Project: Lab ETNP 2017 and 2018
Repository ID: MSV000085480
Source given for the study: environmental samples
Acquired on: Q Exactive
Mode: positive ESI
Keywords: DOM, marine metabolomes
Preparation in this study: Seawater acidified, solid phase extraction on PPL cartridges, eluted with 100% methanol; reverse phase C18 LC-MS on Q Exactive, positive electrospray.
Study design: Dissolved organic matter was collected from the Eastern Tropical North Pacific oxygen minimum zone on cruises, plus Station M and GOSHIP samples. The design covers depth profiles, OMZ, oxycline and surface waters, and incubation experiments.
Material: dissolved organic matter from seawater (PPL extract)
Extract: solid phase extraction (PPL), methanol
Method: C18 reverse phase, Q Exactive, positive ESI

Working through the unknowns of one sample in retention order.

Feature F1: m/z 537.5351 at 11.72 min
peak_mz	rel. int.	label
281.2950	27	C18H37N2+
282.2794	100	C18H36NO+
299.3062	20	C18H39N2O+
537.5369	7	precursor
Result: [M+H]+ of C34H68N2O2; probably N-[2-(hexadecanoylamino)ethyl]hexadecanamide, CCCCCCCCCCCCCCCC(=O)NCCNC(=O)CCCCCCCCCCCCCCC or a near isomer. Likely class: Fatty Acyls. (p = 0.73).
Candidates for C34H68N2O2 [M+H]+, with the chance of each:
N-[2-(hexadecanoylamino)ethyl]hexadecanamide, CCCCCCCCCCCCCCCC(=O)NCCNC(=O)CCCCCCCCCCCCCCC 73%
2-hexyl-N-[2-(2-hexyldecanoylamino)ethyl]decanamide, CCCCCCCCC(CCCCCC)C(=O)NCCNC(=O)C(CCCCCC)CCCCCCCC 4%
something else 23%

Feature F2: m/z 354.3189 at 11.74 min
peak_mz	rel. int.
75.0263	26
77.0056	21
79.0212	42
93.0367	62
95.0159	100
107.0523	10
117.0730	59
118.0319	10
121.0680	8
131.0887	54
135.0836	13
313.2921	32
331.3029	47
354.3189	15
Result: Unknown.

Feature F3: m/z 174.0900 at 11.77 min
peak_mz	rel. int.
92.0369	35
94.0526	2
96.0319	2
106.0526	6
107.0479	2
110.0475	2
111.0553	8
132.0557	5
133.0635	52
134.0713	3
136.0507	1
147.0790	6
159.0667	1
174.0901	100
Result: Mass differences fit HCN to 147.0790. Small ions: 134.0713 C7H8N3+, 132.0557 C7H6N3+.

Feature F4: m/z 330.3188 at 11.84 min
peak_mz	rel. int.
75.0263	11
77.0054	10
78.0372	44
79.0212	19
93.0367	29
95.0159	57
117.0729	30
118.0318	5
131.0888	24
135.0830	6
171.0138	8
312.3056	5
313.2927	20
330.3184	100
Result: Mass differences fit NH3 to 313.2927.

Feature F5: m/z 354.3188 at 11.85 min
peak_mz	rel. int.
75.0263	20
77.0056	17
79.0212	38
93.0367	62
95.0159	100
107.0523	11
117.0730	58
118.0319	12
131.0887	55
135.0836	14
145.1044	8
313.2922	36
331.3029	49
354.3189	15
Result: Not annotated.

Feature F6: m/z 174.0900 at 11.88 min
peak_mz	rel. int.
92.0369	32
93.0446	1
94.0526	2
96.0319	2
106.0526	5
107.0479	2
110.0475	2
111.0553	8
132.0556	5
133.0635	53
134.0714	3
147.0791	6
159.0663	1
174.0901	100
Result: Mass differences fit HCN to 147.0791. Small ions: 134.0714 C7H8N3+, 132.0556 C7H6N3+.

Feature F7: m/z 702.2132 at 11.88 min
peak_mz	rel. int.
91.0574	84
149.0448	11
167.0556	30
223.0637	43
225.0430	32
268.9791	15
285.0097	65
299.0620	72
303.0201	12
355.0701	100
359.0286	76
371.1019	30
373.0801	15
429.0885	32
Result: Reads as siloxane background ion. (p = 0.95)

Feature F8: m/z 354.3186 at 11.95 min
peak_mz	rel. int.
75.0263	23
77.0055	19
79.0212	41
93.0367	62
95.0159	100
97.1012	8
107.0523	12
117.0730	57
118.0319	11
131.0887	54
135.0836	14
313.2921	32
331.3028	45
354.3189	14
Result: Small ions: 97.1012 C7H13+.

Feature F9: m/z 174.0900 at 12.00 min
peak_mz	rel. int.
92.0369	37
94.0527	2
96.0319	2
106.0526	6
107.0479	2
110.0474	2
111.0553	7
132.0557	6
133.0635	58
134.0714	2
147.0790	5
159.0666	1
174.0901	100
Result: Small ions: 132.0557 C7H6N3+.

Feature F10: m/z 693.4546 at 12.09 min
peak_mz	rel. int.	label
81.0699	3	C6H9+
85.0286	4	C4H5O2+
91.0390	3	C3H7O3+
93.0699	2	C7H9+
95.0856	4	C7H11+
97.0284	2	C5H5O2+
109.1013	1	C8H13+
127.0387	2	C6H7O3+
243.0846	3
285.2421	4	C17H33O3+
465.2458	11	C20H42KO9+
469.2771	23
497.4152	1
693.4542	100	precursor
Result: Ion formula probably C34H70KO11+. Another ion of the same compound would help confirm this. (p = 0.56)

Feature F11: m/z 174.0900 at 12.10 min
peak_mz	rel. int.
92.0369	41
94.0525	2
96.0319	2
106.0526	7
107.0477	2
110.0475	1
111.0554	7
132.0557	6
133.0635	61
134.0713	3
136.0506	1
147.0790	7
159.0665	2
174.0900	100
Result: Mass differences fit HCN to 147.0790. Small ions: 132.0557 C7H6N3+.

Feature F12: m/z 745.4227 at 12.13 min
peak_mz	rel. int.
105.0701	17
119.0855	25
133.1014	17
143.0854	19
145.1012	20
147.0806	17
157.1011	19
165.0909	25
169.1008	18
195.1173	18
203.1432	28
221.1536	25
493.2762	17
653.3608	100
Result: Small ions: 169.1008 C13H13+, 157.1011 C12H13+, 145.1012 C11H13+, 143.0854 C11H11+, 133.1014 C10H13+, 119.0855 C9H11+, 105.0701 C8H9+. Formula candidates: C35H61N4O13+ (score 0.13, explains 96%).

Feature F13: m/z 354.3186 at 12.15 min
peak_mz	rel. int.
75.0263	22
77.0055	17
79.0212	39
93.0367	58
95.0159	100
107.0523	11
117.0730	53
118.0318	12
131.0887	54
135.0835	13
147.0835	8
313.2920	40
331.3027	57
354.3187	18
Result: Unknown.

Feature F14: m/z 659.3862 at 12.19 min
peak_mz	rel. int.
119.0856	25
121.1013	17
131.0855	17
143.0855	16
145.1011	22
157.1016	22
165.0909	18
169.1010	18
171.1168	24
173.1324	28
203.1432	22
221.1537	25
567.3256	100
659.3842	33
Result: Small ions: 173.1324 C13H17+, 171.1168 C13H15+, 169.1010 C13H13+, 157.1016 C12H13+, 145.1011 C11H13+, 143.0855 C11H11+, 131.0855 C10H11+, 119.0856 C9H11+. Formula candidates: C31H55N4O11+ (score 0.16, explains 96%).

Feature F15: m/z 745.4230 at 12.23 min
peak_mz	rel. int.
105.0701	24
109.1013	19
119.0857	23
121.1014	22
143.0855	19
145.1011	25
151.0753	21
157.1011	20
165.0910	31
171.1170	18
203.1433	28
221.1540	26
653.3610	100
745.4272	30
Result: Small ions: 171.1170 C13H15+, 165.0910 C10H13O2+, 157.1011 C12H13+, 145.1011 C11H13+, 143.0855 C11H11+, 119.0857 C9H11+, 109.1013 C8H13+, 105.0701 C8H9+. Formula candidates: C45H62O7P+ (score 0.33, explains 100%); C34H65O17+ (score 0.15, explains 100%); C35H61N4O13+ (score 0.10, explains 100%).

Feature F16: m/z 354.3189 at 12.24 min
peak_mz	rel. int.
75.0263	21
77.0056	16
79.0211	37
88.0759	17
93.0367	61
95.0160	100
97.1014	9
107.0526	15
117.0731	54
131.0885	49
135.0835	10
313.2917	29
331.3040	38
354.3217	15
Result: Small ions: 97.1014 C7H13+, 88.0759 C4H10NO+.

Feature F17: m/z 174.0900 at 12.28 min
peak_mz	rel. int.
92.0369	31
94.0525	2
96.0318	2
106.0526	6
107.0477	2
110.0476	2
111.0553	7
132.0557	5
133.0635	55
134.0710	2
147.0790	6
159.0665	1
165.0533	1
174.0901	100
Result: Mass differences fit HCN to 147.0790. Small ions: 132.0557 C7H6N3+.

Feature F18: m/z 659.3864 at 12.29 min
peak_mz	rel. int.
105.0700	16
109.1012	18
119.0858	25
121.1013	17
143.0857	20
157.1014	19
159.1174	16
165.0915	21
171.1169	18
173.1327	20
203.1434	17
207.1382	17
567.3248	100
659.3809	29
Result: Small ions: 173.1327 C13H17+, 171.1169 C13H15+, 165.0915 C10H13O2+, 159.1174 C12H15+, 157.1014 C12H13+, 143.0857 C11H11+, 119.0858 C9H11+, 109.1012 C8H13+, 105.0700 C8H9+. Formula candidates: C41H56O5P+ (score 0.23, explains 100%); C31H55N4O11+ (score 0.14, explains 100%).

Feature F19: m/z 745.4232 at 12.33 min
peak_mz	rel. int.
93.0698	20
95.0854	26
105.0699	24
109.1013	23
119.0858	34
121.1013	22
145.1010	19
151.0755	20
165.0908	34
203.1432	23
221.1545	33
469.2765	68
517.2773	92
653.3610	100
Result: Small ions: 151.0755 C9H11O2+, 145.1010 C11H13+, 119.0858 C9H11+, 109.1013 C8H13+, 105.0699 C8H9+, 95.0854 C7H11+, 93.0698 C7H9+.

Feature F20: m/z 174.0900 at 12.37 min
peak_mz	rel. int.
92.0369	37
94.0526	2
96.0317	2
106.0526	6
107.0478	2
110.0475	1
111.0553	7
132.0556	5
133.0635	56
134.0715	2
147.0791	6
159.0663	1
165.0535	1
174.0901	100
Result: Mass differences fit HCN to 147.0791. Small ions: 132.0556 C7H6N3+.

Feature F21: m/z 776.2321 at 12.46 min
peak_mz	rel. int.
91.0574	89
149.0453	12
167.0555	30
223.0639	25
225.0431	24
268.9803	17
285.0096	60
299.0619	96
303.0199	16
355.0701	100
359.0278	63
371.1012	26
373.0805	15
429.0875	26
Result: Reads as siloxane background ion. (p = 0.95)

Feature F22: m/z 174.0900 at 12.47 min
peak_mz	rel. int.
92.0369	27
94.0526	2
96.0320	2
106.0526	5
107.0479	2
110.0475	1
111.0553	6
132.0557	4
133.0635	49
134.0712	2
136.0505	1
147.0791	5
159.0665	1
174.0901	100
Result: Mass differences fit HCN to 147.0791. Small ions: 132.0557 C7H6N3+.

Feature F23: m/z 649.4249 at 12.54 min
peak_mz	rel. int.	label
119.0861	36	C9H11+
133.1012	100	C10H13+
143.0857	33	C11H11+
145.1007	29	C11H13+
157.1013	38	C12H13+
165.0908	35	C10H13O2+
169.1015	31	C13H13+
171.1168	24	C13H15+
197.1327	27	C15H17+
203.1440	31	C14H19O+
221.1539	23	C14H21O2+
261.1633	27	C20H21+
557.3612	49	C37H49O4+ loss of C7H8
649.4214	31	precursor
Result: Ion formula probably C44H57O4+. (p = 0.72)

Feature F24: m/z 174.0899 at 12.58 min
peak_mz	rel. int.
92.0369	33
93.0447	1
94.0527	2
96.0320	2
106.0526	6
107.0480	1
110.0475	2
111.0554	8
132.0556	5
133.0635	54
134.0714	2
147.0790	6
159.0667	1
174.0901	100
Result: Mass differences fit HCN to 147.0790. Small ions: 132.0556 C7H6N3+.

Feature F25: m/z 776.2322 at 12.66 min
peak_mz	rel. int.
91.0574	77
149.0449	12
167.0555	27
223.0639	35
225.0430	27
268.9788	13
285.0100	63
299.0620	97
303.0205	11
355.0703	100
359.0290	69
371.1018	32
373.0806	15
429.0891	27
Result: Reads as siloxane background ion. (p = 0.95)

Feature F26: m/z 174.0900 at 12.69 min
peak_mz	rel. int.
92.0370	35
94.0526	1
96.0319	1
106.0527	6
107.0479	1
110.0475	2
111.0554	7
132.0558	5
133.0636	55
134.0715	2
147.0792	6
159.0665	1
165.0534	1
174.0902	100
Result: Mass differences fit HCN to 147.0792. Small ions: 132.0558 C7H6N3+.

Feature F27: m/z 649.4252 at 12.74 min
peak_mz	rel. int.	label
105.0700	29	C8H9+
119.0857	37	C9H11+
133.1013	100	C10H13+
145.1012	31	C11H13+
157.1012	31	C12H13+
165.0912	38	C10H13O2+
169.1011	31	C13H13+
171.1168	34	C13H15+
183.1174	34	C14H15+
197.1325	29	C15H17+
203.1435	38	C14H19O+
207.1168	30	C16H15+
221.1541	34	C14H21O2+
557.3647	57
Result: Ion formula probably C44H57O4+. (p = 0.72)

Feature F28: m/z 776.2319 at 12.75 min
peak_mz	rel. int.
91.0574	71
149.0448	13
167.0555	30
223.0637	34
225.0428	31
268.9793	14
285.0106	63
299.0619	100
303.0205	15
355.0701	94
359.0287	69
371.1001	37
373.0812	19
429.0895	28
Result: Reads as siloxane background ion. (p = 0.95)

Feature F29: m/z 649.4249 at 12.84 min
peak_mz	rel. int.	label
105.0703	24	C8H9+
119.0855	33	C9H11+
133.1011	100	C10H13+
143.0856	27	C11H11+
145.1012	29	C11H13+
157.1014	30	C12H13+
165.0911	36	C10H13O2+
169.1018	31	C13H13+
171.1168	25	C13H15+
203.1434	29	C14H19O+
221.1537	33	C14H21O2+
261.1619	32
557.3634	57	C37H49O4+ loss of C7H8
649.4290	31	precursor
Result: Ion formula probably C44H57O4+. (p = 0.72)
